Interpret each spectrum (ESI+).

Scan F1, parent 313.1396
strong (>30%): 313.141 [precursor]
medium (5-30%): 74.097 [C4H12N+] 120.081 [C8H10N+] 135.045 [C8H7O2+] 152.070 [C8H10NO2+] 206.082 [C11H12NO3+] 218.866 239.103 [C11H15N2O4+ (loss of C3H6O2)] 249.088 [C12H13N2O4+ (loss of C2H8O2)] 253.120 [C12H17N2O4+ (loss of C2H4O2)] 267.099 [C12H15N2O5+ (loss of C2H6O)] 277.081 295.093 295.128 295.164
weak (<5%): 78.028 98.060 [C5H8NO+] 110.060 [C6H8NO+] 277.121
Identity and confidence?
Best ion formula, uncertain: C14H21N2O6+. Observed at 1.1 min.
Chance of each structure for C14H20N2O6 [M+H]+: CCOC(=O)C(CC(=O)OC)c1c(C)n(C)c(=O)n(C)c1=O: 0.12; not listed: 0.88

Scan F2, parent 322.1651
strong (>30%): 322.165 [precursor]
medium (5-30%): 74.097 [C4H12N+] 135.044 [C8H7O2+] 194.118 [C11H16NO2+] 195.064 222.204
weak (<5%): 51.068 96.045 [C5H6NO+] 176.071 [C10H10NO2+] 192.066 [C10H10NO3+] 222.226 276.090 277.118 305.112
Identity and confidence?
Best ion formula, uncertain: C17H24NO5+. Observed at 1.1 min.

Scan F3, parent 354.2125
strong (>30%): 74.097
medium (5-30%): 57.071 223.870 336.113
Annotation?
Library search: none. Tentative formulas, best first: C15H32NO8+ (score 0.62, explains 46%). Small ions: 74.097 C4H12N+. Observed at 1.0 min.

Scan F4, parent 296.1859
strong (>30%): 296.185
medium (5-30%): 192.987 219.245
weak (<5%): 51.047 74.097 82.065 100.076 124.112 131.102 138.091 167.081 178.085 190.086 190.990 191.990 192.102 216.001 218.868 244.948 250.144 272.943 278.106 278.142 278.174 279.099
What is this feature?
Best ion formula, uncertain: C16H26NO4+. Observed at 1.0 min.

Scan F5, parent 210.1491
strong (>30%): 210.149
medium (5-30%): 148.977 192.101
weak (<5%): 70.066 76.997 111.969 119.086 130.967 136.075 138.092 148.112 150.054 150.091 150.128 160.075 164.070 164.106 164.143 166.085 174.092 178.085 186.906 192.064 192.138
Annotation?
Best ion formula, uncertain: C12H20NO2+. This scan alone may not settle the call. Observed at 1.0 min.

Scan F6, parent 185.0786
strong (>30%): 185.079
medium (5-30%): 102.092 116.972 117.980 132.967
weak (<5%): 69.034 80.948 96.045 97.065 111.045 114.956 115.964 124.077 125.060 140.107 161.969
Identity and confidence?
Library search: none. No formula scored well. Observed at 1.1 min.

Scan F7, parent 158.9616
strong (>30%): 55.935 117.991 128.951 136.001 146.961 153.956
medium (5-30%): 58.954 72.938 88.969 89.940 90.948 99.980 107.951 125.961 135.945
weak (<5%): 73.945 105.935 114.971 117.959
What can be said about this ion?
Reads as inorganic or metal-containing ion. Observed at 1.0 min.

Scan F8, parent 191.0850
strong (>30%): 71.061 [C3H7N2+] 87.045 [C4H7O2+] 105.048 [C3H9N2S+ (loss of C4H6O2)] 191.085 [precursor]
medium (5-30%): 88.022 [C3H6NS+] 139.983 149.941 167.978
weak (<5%): 116.966 167.951
Identity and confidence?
Ion C7H15N2O2S+, likely [M+H]+ of C7H14N2O2S; structure open. Observed at 1.1 min.

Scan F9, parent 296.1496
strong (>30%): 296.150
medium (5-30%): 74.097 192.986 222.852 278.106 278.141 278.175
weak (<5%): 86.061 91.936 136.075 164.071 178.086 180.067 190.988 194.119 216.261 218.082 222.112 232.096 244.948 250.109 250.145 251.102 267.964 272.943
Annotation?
Best ion formula, uncertain: C15H22NO5+. This ion alone may not settle the call. Observed at 1.0 min.

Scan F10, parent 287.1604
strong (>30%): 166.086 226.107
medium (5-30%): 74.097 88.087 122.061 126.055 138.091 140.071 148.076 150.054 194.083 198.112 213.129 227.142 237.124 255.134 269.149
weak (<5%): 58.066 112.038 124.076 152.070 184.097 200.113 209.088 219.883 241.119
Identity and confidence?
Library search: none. No formula scored well. Mass differences fit H2O to 269.149, CH4O to 255.134. Small ions: 140.071 C7H10NO2+, 138.091 C8H12NO+, 122.061 C7H8NO+, 88.087 C3H10N3+, 74.097 C4H12N+. Observed at 1.0 min.

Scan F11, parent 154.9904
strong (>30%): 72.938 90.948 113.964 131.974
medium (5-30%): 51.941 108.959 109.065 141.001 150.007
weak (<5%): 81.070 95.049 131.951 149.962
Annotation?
Reads as inorganic or metal-containing ion. Observed at 1.0 min.

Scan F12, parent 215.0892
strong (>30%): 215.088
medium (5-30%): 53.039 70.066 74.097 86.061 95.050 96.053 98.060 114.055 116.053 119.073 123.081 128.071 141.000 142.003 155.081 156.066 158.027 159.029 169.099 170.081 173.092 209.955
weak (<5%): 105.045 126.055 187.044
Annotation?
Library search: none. No formula scored well. Small ions: 173.092 C7H13N2O3+, 156.066 C7H10NO3+, 155.081 C7H11N2O2+, 105.045 C6H5N2+, 98.060 C5H8NO+, 86.061 C4H8NO+, 70.066 C4H8N+, 53.039 C4H5+. Observed at 1.1 min.

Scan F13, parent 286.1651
strong (>30%): 226.144 [C12H20NO3+ (loss of C2H4O2)] 286.164 [precursor]
medium (5-30%): 74.097 [C4H12N+] 166.098 195.064 197.110 208.133 [C12H18NO2+ (loss of C2H6O3)] 212.129 [C11H18NO3+ (loss of C3H6O2)] 226.107 [C11H16NO4+ (loss of C3H8O)] 240.123 [C12H18NO4+ (loss of C2H6O)] 242.132 269.094
weak (<5%): 136.039 [C7H6NO2+] 153.066 268.081 268.155 [C14H22NO4+ (loss of H2O)]
What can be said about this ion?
Best ion formula, uncertain: C14H24NO5+. Observed at 1.0 min.
Chance of each structure for C14H23NO5 [M+H]+: CCOC(=O)C1CC2CC(O)CCC2CN1C(=O)OC: 0.31; CC(C)C(NC(=O)CC1(CC(=O)O)CCCC1)C(=O)O: 0.04; not listed: 0.65

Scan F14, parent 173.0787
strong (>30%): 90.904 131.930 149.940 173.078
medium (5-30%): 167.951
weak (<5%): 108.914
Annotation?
Reads as inorganic or metal-containing ion. Observed at 0.9 min.

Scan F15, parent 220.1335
strong (>30%): 220.132 [precursor]
medium (5-30%): 84.045 [C4H6NO+] 126.055 [C6H8NO2+ (loss of C7H10)] 128.071 [C6H10NO2+ (loss of C7H8)]
weak (<5%): 55.035 60.045 [C2H6NO+] 64.016 74.060 [C3H8NO+] 83.049 [C5H7O+] 86.060 [C4H8NO+] 101.060 [C5H9O2+] 110.060 [C6H8NO+] 111.044 [C6H7O2+] 111.878 118.086 [C5H12NO2+] 146.081 152.070 [C8H10NO2+ (loss of C5H8)] 160.111 170.081 174.091 [C11H12NO+ (loss of C2H6O)] 174.127 [C12H16N+ (loss of CH2O2)] 175.087 176.106 178.084 188.092 192.101 202.122 205.110 [C12H15NO2+•]
Identity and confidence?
Best ion formula, uncertain: C13H18NO2+. Observed at 1.0 min.

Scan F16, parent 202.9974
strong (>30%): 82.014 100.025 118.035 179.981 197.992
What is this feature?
Probably not a sample metabolite as such: magnesium adduct ion, MgC4H7N2O4S+. Observed at 1.0 min.

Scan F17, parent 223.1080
strong (>30%): 205.098 [C11H13N2O2+ (loss of H2O)] 223.108 [precursor]
medium (5-30%): 140.070 [C7H10NO2+ (loss of C4H5NO)] 163.086 [C9H11N2O+ (loss of C2H4O2)] 164.920 177.102 [C10H13N2O+ (loss of CH2O2)] 181.978 199.988 205.061 206.081 [C11H12NO3+ (loss of NH3)]
weak (<5%): 79.055 [C6H7+] 100.025 102.022 122.060 [C7H8NO+] 127.073 135.093 [C8H11N2+ (loss of C3H4O3)] 136.076 [C8H10NO+ (loss of C3H5NO2)] 160.075 [C10H10NO+ (loss of CH5NO2)] 164.071 [C9H10NO2+ (loss of C2H5NO)] 178.086 179.082 [C9H11N2O2+ (loss of C2H4O)] 187.049 187.086 191.081 [C10H11N2O2+ (loss of CH4O)] 195.077 [C9H11N2O3+ (loss of C2H4)] 199.926 205.133 209.011
Identity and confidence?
Best ion formula, uncertain: C11H15N2O3+. Observed at 1.0 min.

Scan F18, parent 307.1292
strong (>30%): 74.097 [C4H12N+] 307.129 [precursor]
medium (5-30%): 57.071 [C4H9+] 261.121 289.118
weak (<5%): 77.910 83.049 [C5H7O+] 99.045 [C5H7O2+] 136.075 154.986 157.085 [C8H13O3+] 164.920 170.081 [C8H12NO3+] 219.112 243.111 245.090 261.085 263.139 [C14H19N2O3+ (loss of CO2)] 271.106 289.083 289.153
What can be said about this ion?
Best ion formula, uncertain: C15H19N2O5+. This scan alone may not settle the call. Observed at 1.0 min.

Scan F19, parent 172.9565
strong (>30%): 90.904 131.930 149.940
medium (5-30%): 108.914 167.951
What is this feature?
Reads as inorganic or metal-containing ion. Observed at 1.1 min.

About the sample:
Source given for the study: environmental samples
Instrument: Q Exactive
Material: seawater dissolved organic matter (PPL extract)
Time: start (T0)
Setting: shipboard incubation experiment
Method: LC-MS/MS positive mode, Q Exactive
Depth: 95m
Project: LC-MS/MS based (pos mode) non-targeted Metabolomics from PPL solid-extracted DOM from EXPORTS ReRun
